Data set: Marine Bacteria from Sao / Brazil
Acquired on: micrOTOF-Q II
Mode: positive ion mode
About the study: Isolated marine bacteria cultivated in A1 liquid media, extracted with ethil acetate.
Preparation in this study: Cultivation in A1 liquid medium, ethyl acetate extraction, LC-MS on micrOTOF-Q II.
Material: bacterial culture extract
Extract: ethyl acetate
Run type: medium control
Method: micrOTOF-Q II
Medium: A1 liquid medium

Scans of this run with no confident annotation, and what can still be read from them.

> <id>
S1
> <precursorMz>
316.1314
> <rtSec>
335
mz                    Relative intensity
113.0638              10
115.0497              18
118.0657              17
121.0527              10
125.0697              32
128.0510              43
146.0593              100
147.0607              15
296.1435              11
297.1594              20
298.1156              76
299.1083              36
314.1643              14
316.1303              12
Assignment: Likely formula C16H17N3O4 ([M+H]+, ion C16H18N3O4+).
Candidates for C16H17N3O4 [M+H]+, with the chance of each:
  14% Asperochramide D, O=C1NC(CC2(O)C(=O)Nc3ccccc32)C(=O)N2CCCC12
  86% none of these
Fragment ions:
  115.0497 = C4H7N2O2+
  118.0657 = C8H8N+
  125.0697 = C6H9N2O+
  146.0593 = C9H8NO+
  298.1156 = C16H16N3O3+ loss of H2O
  316.1303 = C16H18N3O4+ (precursor)

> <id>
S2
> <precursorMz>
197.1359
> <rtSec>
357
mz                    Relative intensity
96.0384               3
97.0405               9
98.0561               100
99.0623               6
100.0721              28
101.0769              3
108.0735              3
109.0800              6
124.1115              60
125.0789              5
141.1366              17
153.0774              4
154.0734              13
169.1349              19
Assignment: By mass alone: 141.1366 C8H17N2+.

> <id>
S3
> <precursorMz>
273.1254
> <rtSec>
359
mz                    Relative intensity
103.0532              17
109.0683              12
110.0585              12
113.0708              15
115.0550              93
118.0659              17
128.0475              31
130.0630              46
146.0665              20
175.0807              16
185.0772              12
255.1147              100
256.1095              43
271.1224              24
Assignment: Best ion formula, uncertain: C15H17N2O3+.
Fragment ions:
  103.0532 = C8H7+
  110.0585 = C6H8NO+
  113.0708 = C5H9N2O+
  115.0550 = C9H7+
  118.0659 = C8H8N+
  128.0475 = C9H6N+
  130.0630 = C9H8N+

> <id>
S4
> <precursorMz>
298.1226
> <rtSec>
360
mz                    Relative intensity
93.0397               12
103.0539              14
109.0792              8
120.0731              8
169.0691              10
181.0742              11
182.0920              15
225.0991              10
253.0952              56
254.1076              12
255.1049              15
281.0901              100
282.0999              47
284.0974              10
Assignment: Tentative formulas, best first: C14H21NO4P+ (score 0.35, explains 58%). By mass alone: 103.0539 C8H7+.

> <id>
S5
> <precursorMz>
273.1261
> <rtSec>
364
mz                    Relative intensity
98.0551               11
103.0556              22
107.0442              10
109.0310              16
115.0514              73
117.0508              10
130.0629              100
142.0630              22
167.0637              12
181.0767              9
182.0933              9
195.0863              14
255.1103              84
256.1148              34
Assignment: Best ion formula, uncertain: C15H17N2O3+.
Fragment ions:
  107.0442 = C2H7N2O3+
  142.0630 = C10H8N+
  181.0767 = C12H9N2+ loss of C3H8O3
  255.1103 = C15H15N2O2+ loss of H2O

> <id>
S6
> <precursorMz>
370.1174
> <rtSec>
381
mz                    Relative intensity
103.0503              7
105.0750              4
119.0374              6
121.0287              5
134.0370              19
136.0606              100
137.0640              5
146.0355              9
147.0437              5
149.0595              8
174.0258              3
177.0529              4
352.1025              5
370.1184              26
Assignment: No confident match or formula.

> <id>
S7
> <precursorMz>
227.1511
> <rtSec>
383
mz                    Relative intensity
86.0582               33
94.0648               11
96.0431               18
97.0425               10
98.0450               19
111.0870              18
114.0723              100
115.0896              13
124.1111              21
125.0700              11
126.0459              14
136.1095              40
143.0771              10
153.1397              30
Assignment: By mass alone: 94.0648 C6H8N+.

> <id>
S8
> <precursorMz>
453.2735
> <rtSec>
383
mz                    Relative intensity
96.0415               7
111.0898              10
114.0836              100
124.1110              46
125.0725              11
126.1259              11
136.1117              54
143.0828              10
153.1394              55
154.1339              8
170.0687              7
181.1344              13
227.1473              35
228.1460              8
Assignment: By mass alone: 153.1394 C9H17N2+, 136.1117 C9H14N+, 126.1259 C8H16N+.

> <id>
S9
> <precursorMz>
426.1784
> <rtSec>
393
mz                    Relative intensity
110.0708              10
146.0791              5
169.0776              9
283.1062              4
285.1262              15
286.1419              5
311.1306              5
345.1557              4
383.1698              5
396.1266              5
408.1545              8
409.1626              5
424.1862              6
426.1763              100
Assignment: Losses from the precursor: HNCO to 383.1698. By mass alone: 146.0791 C6H12NO3+.

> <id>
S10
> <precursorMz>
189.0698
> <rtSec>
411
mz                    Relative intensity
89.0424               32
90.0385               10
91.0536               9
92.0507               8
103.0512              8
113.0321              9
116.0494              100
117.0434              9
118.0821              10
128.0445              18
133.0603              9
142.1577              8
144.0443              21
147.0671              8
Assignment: Unknown.

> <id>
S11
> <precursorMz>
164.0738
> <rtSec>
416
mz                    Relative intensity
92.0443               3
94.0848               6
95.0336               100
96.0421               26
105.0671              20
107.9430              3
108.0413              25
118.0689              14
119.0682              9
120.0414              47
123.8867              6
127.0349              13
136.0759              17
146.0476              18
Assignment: Unknown.

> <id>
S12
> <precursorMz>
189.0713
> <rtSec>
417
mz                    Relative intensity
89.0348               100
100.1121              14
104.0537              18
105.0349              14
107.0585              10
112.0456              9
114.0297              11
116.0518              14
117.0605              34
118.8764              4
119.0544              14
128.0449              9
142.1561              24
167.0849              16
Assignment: Tentative formulas, best first: C7H13N2O2S+ (score 0.09, explains 52%).

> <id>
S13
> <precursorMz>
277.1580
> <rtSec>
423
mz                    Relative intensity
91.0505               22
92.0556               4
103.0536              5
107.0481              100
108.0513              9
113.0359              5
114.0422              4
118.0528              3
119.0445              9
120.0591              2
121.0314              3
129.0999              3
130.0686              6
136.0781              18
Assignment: Likely Cyclo(Tyr-Leu), CC(C)CC1NC(=O)C(Cc2ccc(O)cc2)NC1=O or a close isomer (C15H20N2O3, [M+H]+).
Candidates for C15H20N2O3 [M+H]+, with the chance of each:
  76% Cyclo(Tyr-Leu), CC(C)CC1NC(=O)C(Cc2ccc(O)cc2)NC1=O
  14% CCC(C)C1NC(=O)C(Cc2ccc(O)cc2)NC1=O
  10% none of these
Fragment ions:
  91.0505 = C2H7N2O2+
  103.0536 = C8H7+
  107.0481 = C7H7O+
  119.0445 = C3H7N2O3+

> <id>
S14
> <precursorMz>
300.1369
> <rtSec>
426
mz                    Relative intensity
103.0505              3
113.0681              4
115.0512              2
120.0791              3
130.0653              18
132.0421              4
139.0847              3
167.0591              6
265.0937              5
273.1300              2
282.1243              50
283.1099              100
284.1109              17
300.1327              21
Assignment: Ion formula C16H18N3O3+; adduct and structure open. A better scan would help confirm this.

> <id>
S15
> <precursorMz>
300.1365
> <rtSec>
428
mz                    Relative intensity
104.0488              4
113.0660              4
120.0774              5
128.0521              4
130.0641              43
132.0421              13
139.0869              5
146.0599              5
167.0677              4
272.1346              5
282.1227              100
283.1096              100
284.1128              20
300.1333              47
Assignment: Likely formula C16H17N3O3 ([M+H]+, ion C16H18N3O3+).
Candidates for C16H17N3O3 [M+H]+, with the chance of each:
  48% O=C1C2CC3(O)c4ccccc4NC3N2C(=O)C2CCCN12
  52% none of these
Fragment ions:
  104.0488 = C7H6N+
  130.0641 = C9H8N+
  139.0869 = C7H11N2O+
  146.0599 = C9H8NO+
  282.1227 = C16H16N3O2+ loss of H2O
  300.1333 = C16H18N3O3+ (precursor)
